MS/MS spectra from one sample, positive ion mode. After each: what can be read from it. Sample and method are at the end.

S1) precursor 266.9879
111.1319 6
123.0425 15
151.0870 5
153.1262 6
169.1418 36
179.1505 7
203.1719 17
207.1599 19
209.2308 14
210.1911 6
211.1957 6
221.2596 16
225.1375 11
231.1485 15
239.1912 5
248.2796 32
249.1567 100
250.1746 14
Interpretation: Likely inorganic or metal-containing ion. A better scan would help confirm this. Retention 4502 s.

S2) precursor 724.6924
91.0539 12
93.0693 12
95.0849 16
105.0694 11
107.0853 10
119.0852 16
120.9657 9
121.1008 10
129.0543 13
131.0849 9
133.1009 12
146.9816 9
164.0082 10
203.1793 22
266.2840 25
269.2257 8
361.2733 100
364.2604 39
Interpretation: Tentative composition C49H90NO2+. A better scan would help confirm this. Retention 4496 s.

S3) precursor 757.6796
95.0849 4 C7H11+
97.1007 11 C7H13+
109.1009 6 C8H13+
111.1162 6 C8H15+
123.1167 4 C9H15+
135.1166 4 C10H15+
146.9820 3
147.1164 5 C11H15+
149.1326 3 C11H17+
161.1321 5 C12H17+
175.1476 3 C13H19+
184.0732 5
243.2070 2
369.3507 17 C27H45+
389.3381 67 C24H46NaO2+
757.6815 100 C51H90NaO2+ (precursor)
Interpretation: Likely the lipid CE 24:1 (C51H90O2, [M+Na]+). Retention 4543 s.

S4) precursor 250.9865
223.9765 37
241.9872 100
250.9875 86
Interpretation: Likely inorganic or metal-containing ion. Retention 4573 s.

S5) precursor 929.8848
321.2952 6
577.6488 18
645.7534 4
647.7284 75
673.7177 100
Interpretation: Tentative composition C61H117O5+. A better scan would help confirm this. Retention 4449 s.

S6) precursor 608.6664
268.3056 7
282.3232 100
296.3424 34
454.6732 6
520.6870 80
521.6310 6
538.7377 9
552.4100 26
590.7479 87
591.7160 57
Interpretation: Ion formula C41H86NO+; adduct and structure open. A better scan would help confirm this. Retention 4472 s.

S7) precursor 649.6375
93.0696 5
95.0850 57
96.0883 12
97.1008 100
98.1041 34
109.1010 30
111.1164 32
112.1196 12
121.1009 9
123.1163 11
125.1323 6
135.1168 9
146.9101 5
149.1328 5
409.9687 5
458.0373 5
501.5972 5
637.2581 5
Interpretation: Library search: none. Formula: undetermined. Fragments with one fitting formula: 149.1328 C11H17+, 135.1168 C10H15+, 125.1323 C9H17+, 123.1163 C9H15+, 121.1009 C9H13+, 111.1164 C8H15+, 109.1010 C8H13+, 97.1008 C7H13+, 95.0850 C7H11+. Retention 4450 s.

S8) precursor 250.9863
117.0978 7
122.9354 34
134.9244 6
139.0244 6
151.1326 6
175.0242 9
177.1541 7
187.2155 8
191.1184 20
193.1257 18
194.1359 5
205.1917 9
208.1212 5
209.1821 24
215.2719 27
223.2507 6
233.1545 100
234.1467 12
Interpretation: Likely inorganic or metal-containing ion. A better scan would help confirm this. Retention 4512 s.

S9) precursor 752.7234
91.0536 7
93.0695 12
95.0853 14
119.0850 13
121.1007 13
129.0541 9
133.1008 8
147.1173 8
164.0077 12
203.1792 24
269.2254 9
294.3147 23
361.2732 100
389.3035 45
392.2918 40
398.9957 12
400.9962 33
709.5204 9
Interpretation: Tentative composition C51H94NO2+. A better scan would help confirm this. Retention 4542 s.

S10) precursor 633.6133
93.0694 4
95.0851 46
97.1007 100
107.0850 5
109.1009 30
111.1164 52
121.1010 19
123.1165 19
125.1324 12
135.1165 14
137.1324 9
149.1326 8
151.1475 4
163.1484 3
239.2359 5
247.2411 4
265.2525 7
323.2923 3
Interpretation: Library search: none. Formula candidates: C42H81O3+, score 0.60. The first would be C42H80O3 as [M+H]+. Under C42H81O3+: peaks explained: 265.2525 C18H33O+, 247.2411 C18H31+, 239.2359 C16H31O+, 149.1326 C11H17+, 137.1324 C10H17+, 135.1165 C10H15+, 125.1324 C9H17+, 123.1165 C9H15+, 121.1010 C9H13+, 111.1164 C8H15+, 109.1009 C8H13+, 107.0850 C8H11+, 97.1007 C7H13+, 95.0851 C7H11+. Retention 4435 s.

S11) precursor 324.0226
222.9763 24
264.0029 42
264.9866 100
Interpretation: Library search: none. Formula candidates: C11H12NNaO7P+, score 0.49; C6H16NO10P2+, score 0.15. Losses from the precursor: C2H4O2 to 264.0029. Retention 4583 s.

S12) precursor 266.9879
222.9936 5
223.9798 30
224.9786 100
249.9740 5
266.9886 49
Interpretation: Likely inorganic or metal-containing ion. Retention 4562 s.

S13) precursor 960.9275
95.0850 25 C7H11+
97.1010 17 C7H13+
109.1004 13 C8H13+
123.1177 8
135.1162 10 C10H15+
247.2418 9 C18H31+
265.2510 14
278.1506 7
349.3440 11
396.1530 7
575.5076 8
577.5175 62 C37H69O4+
603.5432 9
605.5436 24
659.5981 21
661.6112 100 C43H81O4+
687.6246 49
689.6381 13
Interpretation: Likely formula C62H118O5 ([M+NH4]+, ion C62H122NO5+). Retention 4460 s.

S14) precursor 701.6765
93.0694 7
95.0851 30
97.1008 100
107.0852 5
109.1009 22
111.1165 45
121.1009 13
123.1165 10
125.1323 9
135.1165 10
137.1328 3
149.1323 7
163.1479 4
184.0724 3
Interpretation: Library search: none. Formula candidates: C47H89O3+, score 0.88. The first would be C47H88O3 as [M+H]+. Under C47H89O3+: fragment formulas: 149.1323 C11H17+, 135.1165 C10H15+, 125.1323 C9H17+, 123.1165 C9H15+, 121.1009 C9H13+, 111.1165 C8H15+, 109.1009 C8H13+, 107.0852 C8H11+, 97.1008 C7H13+, 95.0851 C7H11+, 93.0694 C7H9+. Retention 4479 s.

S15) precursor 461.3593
90.8772 3
95.0849 6 C7H11+
100.1099 3
101.1011 3
102.0215 4
109.1007 9 C8H13+
123.0815 3
135.1171 6 C10H15+
137.0580 4
147.1173 4
149.0230 100 C8H5O3+
149.1329 5 C11H17+
222.9764 10
255.1201 7
315.8513 3
332.2614 3
343.1095 3
Interpretation: Likely formula C29H48O4 ([M+H]+, ion C29H49O4+). Class: Benzene and substituted derivatives. A better scan would help confirm this. Retention 4513 s.
Candidates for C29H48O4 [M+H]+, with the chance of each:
  1-O-decyl 2-O-undecyl benzene-1,2-dicarboxylate, CCCCCCCCCCCOC(=O)c1ccccc1C(=O)OCCCCCCCCCC: 0.09
  2-henicosoxycarbonylbenzoic acid, CCCCCCCCCCCCCCCCCCCCCOC(=O)c1ccccc1C(=O)O: 0.05
  other: 0.86

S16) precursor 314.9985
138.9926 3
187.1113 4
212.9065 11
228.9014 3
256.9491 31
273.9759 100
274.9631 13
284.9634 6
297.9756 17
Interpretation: Likely inorganic or metal-containing ion. Retention 4600 s.

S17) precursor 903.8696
95.0850 13 C7H11+
97.1006 23 C7H13+
103.0744 4 C5H11O2+
109.1008 10 C8H13+
111.1164 16 C8H15+
121.1006 7 C9H13+
123.1165 6 C9H15+
125.1323 5 C9H17+
135.1168 6 C10H15+
184.0731 15 C9H12O4+•
239.2364 5 C16H31O+
257.2469 100 C16H33O2+
265.2523 11 C18H33O+
285.2788 13 C18H37O2+
551.5014 7 C35H67O4+
603.5329 24
604.5363 47
647.6298 9
Interpretation: Tentative composition C59H115O5+. Retention 4454 s.

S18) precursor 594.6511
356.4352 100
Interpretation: Ion formula C40H84NO+; adduct and structure open. A better scan would help confirm this. Retention 4438 s.

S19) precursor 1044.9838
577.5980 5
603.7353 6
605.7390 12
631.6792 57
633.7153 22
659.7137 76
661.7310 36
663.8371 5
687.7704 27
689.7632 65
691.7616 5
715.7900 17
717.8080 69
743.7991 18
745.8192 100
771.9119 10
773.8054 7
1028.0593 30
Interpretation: Tentative composition C67H130NO6+. Retention 4487 s.

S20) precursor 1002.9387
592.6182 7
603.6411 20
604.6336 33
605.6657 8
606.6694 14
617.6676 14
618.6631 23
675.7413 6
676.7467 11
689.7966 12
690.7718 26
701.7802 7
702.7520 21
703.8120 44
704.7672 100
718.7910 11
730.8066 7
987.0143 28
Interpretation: Tentative composition C64H124NO6+. Retention 4440 s.

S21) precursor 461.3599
95.0845 8 C7H11+
109.1020 9 C8H13+
123.0417 5
123.1159 5 C9H15+
149.0230 100 C8H5O3+
195.0992 9
222.9747 9
237.0830 4
255.1202 10
304.0265 4
329.1899 6
381.0612 5
401.2524 7
403.2238 5
438.9242 5
461.3546 32
Interpretation: Tentative composition C29H49O4+. A better scan would help confirm this. Retention 4575 s.
Candidates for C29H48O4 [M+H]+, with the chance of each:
  1-O-decyl 2-O-undecyl benzene-1,2-dicarboxylate, CCCCCCCCCCCOC(=O)c1ccccc1C(=O)OCCCCCCCCCC: 0.11
  1-O-decyl 2-O-(9-methyldecyl) benzene-1,2-dicarboxylate, CCCCCCCCCCOC(=O)c1ccccc1C(=O)OCCCCCCCCC(C)C: 0.05
  2-O-(8-methylnonyl) 1-O-undecyl benzene-1,2-dicarboxylate, CCCCCCCCCCCOC(=O)c1ccccc1C(=O)OCCCCCCCC(C)C: 0.03
  other: 0.81

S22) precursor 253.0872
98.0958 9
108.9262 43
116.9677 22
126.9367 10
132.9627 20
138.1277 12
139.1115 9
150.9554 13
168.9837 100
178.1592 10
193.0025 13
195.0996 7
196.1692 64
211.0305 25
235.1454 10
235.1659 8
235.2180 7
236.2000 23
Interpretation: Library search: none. Formula: undetermined. Fragments with one fitting formula: 139.1115 C9H15O+. Retention 4598 s.

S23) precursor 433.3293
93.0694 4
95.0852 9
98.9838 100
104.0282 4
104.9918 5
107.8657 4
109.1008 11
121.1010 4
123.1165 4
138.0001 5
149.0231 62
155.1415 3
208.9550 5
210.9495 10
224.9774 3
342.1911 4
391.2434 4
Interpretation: Tentative composition C27H45O4+. Retention 4590 s.

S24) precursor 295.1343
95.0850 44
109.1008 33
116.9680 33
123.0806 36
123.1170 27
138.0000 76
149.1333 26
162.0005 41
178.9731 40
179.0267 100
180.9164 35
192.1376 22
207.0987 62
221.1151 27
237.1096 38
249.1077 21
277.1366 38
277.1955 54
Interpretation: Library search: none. Formula: undetermined. Fragments with one fitting formula: 123.1170 C9H15+, 123.0806 C8H11O+, 109.1008 C8H13+, 95.0850 C7H11+. Retention 4599 s.

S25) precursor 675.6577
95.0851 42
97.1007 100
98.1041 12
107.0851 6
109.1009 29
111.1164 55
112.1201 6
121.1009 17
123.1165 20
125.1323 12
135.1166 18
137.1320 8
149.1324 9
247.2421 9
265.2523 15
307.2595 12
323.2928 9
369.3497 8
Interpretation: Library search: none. Formula: undetermined. Fragments with one fitting formula: 149.1324 C11H17+, 137.1320 C10H17+, 135.1166 C10H15+, 125.1323 C9H17+, 123.1165 C9H15+, 121.1009 C9H13+, 111.1164 C8H15+, 109.1009 C8H13+, 107.0851 C8H11+, 97.1007 C7H13+, 95.0851 C7H11+. Retention 4455 s.

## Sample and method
Species: Homo sapiens
Mass spectrometer: LTQ Orbitrap Velos
Study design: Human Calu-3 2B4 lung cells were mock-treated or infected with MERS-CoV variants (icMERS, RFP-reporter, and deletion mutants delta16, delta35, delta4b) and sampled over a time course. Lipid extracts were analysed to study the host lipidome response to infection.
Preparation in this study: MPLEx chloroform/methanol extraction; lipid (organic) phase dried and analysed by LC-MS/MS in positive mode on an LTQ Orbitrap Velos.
Sample metadata: treatment: MERS-CoV expressing RFP infection; material: Calu-3 2B4 cells; method: lipidomics, positive mode; time: 12 hours
Study: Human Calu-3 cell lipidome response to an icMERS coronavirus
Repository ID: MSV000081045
